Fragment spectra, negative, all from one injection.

{"spectrum": "S1", "precursor_mz": 230.0332, "z": "1-", "peaks": [[110.9103, 32], [151.0502, 61, "C7H7N2O2- loss of CH2ClNO"], [152.0457, 93, "C6H6N3O2- loss of C2H3ClO"], [194.0561, 999, "C8H8N3O3- loss of HCl"]]}
Assignment: Tentatively N'-(4-nitrophenyl)acetohydrazide, CC(=O)NNc1ccc([N+](=O)[O-])cc1 (C8H9N3O3, [M+Cl]-). Likely class: Benzene and substituted derivatives. Estimated probability 0.54. It comes off at 343 s.
Chance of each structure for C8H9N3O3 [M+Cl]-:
54% N'-(4-nitrophenyl)acetohydrazide, CC(=O)NNc1ccc([N+](=O)[O-])cc1
46% other

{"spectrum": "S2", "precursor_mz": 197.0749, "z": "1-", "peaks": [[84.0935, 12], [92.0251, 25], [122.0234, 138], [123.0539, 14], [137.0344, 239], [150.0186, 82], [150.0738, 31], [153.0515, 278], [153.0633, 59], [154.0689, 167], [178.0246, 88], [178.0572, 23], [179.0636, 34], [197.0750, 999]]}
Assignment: Precursor loses H2O to 179.0636, HNCO to 154.0689. No confident formula. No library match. It comes off at 349 s.

{"spectrum": "S3", "precursor_mz": 341.0887, "z": "1-", "peaks": [[92.0253, 42, "C4H2N3-"], [107.0361, 29, "C4H3N4-"], [122.0235, 201, "C6H4NO2-"], [137.0344, 416, "C6H5N2O2-"], [139.9349, 20], [148.0391, 282, "C8H6NO2-"], [150.0184, 95, "C7H4NO3-"], [160.0389, 350, "C9H6NO2-"], [161.0471, 21, "C7H5N4O-"], [162.0556, 105, "C9H8NO2-"], [178.0250, 165, "C7H4N3O3-"], [188.0345, 50, "C10H6NO3-"], [203.0452, 121, "C10H7N2O3-"], [341.0886, 999, "C16H13N4O5- (precursor)"]]}
Assignment: Ion formula probably C16H13N4O5-. Estimated probability 0.73. It comes off at 357 s.

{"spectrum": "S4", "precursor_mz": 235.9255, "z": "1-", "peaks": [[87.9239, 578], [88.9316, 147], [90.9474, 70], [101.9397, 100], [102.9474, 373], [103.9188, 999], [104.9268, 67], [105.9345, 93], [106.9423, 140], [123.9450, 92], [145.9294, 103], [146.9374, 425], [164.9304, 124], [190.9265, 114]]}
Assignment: Likely inorganic or metal-containing ion. Estimated probability 0.80. It comes off at 357 s.

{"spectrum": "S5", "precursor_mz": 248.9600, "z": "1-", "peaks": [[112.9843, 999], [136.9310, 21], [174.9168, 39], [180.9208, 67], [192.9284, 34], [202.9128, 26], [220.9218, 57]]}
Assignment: Likely inorganic or metal-containing ion. Estimated probability 0.80. It comes off at 361 s.

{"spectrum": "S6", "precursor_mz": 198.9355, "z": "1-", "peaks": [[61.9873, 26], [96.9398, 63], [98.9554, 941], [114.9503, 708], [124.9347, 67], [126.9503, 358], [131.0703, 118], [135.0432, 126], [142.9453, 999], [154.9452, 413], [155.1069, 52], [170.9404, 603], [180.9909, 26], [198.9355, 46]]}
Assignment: Likely inorganic or metal-containing ion. Estimated probability 0.80. It comes off at 367 s.

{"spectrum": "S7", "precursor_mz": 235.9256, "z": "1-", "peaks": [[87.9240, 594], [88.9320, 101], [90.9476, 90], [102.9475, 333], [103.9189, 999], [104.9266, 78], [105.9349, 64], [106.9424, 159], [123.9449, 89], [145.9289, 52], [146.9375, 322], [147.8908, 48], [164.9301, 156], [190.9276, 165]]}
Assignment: Likely inorganic or metal-containing ion. Estimated probability 0.80. It comes off at 378 s.

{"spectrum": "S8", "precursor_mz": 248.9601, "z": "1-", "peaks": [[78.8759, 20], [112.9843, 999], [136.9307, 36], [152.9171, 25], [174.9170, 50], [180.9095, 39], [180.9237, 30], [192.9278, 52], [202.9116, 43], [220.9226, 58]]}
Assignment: Likely inorganic or metal-containing ion. Estimated probability 0.80. It comes off at 382 s.

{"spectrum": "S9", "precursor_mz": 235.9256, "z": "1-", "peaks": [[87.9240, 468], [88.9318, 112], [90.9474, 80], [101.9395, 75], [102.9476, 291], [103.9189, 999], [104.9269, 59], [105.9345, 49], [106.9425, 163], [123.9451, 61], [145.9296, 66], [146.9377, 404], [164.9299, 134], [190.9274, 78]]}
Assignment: Likely inorganic or metal-containing ion. Estimated probability 0.80. It comes off at 398 s.

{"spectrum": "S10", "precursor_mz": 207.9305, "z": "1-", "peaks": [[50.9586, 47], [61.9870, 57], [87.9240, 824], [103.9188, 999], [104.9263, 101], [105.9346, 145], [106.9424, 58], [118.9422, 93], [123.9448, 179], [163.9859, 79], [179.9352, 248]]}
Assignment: Likely inorganic or metal-containing ion. Estimated probability 0.80. It comes off at 400 s.

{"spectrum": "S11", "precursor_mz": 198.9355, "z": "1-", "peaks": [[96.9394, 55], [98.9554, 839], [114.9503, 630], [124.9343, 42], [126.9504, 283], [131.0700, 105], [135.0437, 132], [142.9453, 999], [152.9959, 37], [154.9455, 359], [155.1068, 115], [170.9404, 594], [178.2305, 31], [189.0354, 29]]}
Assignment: Likely inorganic or metal-containing ion. Estimated probability 0.80. It comes off at 401 s.

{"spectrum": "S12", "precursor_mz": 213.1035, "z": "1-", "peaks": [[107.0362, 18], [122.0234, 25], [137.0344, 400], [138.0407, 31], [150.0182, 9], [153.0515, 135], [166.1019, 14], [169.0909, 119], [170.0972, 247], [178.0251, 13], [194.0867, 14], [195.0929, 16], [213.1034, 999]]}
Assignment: Precursor loses HNCO to 170.0972. No confident formula. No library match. It comes off at 410 s.

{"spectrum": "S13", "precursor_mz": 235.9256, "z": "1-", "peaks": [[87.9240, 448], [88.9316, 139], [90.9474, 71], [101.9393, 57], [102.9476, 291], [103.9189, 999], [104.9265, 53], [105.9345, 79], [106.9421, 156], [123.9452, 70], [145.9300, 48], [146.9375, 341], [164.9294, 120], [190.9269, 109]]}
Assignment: Likely inorganic or metal-containing ion. Estimated probability 0.80. It comes off at 419 s.

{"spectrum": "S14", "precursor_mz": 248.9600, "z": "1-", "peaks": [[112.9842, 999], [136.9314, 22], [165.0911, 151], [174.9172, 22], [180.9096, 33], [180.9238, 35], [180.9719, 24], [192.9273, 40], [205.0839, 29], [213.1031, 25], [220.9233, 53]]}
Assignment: Likely inorganic or metal-containing ion. Estimated probability 0.80. It comes off at 423 s.

{"spectrum": "S15", "precursor_mz": 341.0887, "z": "1-", "peaks": [[92.0253, 24, "C4H2N3-"], [107.0365, 29, "C4H3N4-"], [122.0234, 120, "C6H4NO2-"], [137.0344, 313, "C6H5N2O2-"], [148.0391, 153, "C8H6NO2-"], [150.0182, 62, "C7H4NO3-"], [152.0449, 23], [160.0392, 347, "C9H6NO2-"], [162.0549, 308, "C9H8NO2-"], [178.0244, 110, "C7H4N3O3-"], [188.0349, 95, "C10H6NO3-"], [203.0457, 112, "C10H7N2O3-"], [204.0534, 18], [341.0888, 999, "C16H13N4O5- (precursor)"]]}
Assignment: Ion formula probably C16H13N4O5-. Estimated probability 0.73. It comes off at 431 s.

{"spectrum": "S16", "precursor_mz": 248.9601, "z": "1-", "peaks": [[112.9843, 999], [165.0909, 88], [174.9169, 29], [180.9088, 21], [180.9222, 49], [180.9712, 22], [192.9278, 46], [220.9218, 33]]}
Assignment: Likely inorganic or metal-containing ion. Estimated probability 0.80. It comes off at 444 s.

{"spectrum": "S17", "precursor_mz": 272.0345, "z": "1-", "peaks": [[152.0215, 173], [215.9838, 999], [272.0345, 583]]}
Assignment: Ranked ion formulas (unconfirmed): C9H10N3O5S- 0.64. The first would be C9H11N3O5S as [M-H]-. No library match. It comes off at 445 s.

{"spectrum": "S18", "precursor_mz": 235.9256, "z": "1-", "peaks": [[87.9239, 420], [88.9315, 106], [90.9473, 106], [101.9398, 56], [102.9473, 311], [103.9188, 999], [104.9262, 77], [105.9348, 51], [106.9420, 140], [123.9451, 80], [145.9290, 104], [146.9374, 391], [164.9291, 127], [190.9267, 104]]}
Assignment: Likely inorganic or metal-containing ion. Estimated probability 0.80. It comes off at 460 s.

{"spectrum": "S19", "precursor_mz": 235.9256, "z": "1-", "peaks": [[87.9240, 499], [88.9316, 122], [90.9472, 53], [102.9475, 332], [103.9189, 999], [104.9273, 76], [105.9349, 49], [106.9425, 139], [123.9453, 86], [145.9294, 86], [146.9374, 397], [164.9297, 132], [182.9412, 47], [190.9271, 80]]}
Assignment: Likely inorganic or metal-containing ion. Estimated probability 0.80. It comes off at 481 s.

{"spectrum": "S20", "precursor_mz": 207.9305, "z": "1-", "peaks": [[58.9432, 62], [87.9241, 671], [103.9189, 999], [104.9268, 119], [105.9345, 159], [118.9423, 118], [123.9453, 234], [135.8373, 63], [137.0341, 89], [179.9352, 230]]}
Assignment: Likely inorganic or metal-containing ion. Estimated probability 0.80. It comes off at 483 s.

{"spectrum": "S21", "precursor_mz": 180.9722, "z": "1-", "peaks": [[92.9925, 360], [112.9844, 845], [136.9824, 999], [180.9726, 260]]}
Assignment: Likely inorganic or metal-containing ion. Estimated probability 0.80. It comes off at 492 s.

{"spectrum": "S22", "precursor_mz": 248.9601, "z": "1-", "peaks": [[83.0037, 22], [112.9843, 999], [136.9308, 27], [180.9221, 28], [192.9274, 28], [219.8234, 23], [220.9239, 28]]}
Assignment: Probably not a sample metabolite as such: salt cluster ion, C4H4O8Na3-. This scan alone may not settle the call. Estimated probability 0.95. It comes off at 495 s.

{"spectrum": "S23", "precursor_mz": 255.0693, "z": "1-", "peaks": [[60.0801, 9], [107.0467, 8], [155.9875, 20, "C6H4O3S-•"], [191.1068, 168, "C12H15O2- loss of O2S"], [255.0691, 999, "C12H15O4S- (precursor)"]]}
Assignment: C12H15O4S-; most likely C12H16O4S as [M-H]-. No structure assigned. Estimated probability 0.73. It comes off at 497 s.

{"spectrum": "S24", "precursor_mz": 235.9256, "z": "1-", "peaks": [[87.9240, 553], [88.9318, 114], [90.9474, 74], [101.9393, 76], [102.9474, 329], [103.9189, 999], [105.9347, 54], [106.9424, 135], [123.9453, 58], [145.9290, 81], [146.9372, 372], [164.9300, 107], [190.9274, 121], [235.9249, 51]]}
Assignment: Likely inorganic or metal-containing ion. Estimated probability 0.80. It comes off at 512 s.

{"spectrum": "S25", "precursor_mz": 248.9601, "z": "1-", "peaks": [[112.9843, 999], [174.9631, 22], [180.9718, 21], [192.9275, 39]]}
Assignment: Likely inorganic or metal-containing ion. Estimated probability 0.80. It comes off at 537 s.

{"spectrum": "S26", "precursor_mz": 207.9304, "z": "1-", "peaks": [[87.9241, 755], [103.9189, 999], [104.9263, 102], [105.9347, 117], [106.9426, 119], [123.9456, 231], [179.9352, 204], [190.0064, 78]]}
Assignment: Likely inorganic or metal-containing ion. Estimated probability 0.80. It comes off at 558 s.

{"spectrum": "S27", "precursor_mz": 331.0793, "z": "1-", "peaks": [[92.0255, 84, "C4H2N3-"], [95.0125, 21], [107.0363, 67, "C4H3N4-"], [108.0204, 26], [122.0234, 469, "C6H4NO2-"], [137.0344, 999, "C6H5N2O2-"], [150.0183, 51, "C7H4NO3-"], [151.0376, 85], [166.0136, 54, "C7H4NO4-"], [178.0249, 124, "C7H4N3O3-"], [194.0439, 106, "C7H6N4O3-•"], [331.0798, 93, "C13H11N6O5- (precursor)"]]}
Assignment: Likely 1,3-bis(4-nitroanilino)urea, O=C(NNc1ccc([N+](=O)[O-])cc1)NNc1ccc([N+](=O)[O-])cc1 (C13H12N6O5, [M-H]-). Estimated probability 0.72. It comes off at 563 s.
Chance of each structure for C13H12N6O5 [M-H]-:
72% 1,3-bis(4-nitroanilino)urea, O=C(NNc1ccc([N+](=O)[O-])cc1)NNc1ccc([N+](=O)[O-])cc1
28% other

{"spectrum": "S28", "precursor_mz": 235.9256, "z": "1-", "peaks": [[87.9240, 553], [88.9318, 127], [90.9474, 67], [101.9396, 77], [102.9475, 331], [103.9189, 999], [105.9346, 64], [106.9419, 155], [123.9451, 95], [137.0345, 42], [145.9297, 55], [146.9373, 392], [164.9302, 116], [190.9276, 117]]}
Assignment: Likely inorganic or metal-containing ion. Estimated probability 0.80. It comes off at 564 s.

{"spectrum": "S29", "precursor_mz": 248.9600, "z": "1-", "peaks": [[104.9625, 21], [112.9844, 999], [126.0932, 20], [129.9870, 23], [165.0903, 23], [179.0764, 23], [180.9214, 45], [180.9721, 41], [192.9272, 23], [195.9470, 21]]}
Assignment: Likely inorganic or metal-containing ion. Estimated probability 0.80. It comes off at 568 s.

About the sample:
Organism or sample type: Homo sapiens
MS platform: Thermo Q Exactive HF hybrid Orbitrap
Preparation in this study: Stool homogenized in methanol with deuterated SCFA internal standards, derivatized, reversed-phase C18 (BEH, 1.7 um) LC, Q Exactive HF negative mode targeted PRM, quantified against a null-matrix standard curve.
Sample: material: stool; time: mid-childhood; clinical group: no peanut allergy; method: reversed phase C18, negative mode, targeted PRM, derivatized SCFA; chromatography: Reversed phase; Acquity BEH C18 (150 x 2mm, 1.7um)
Data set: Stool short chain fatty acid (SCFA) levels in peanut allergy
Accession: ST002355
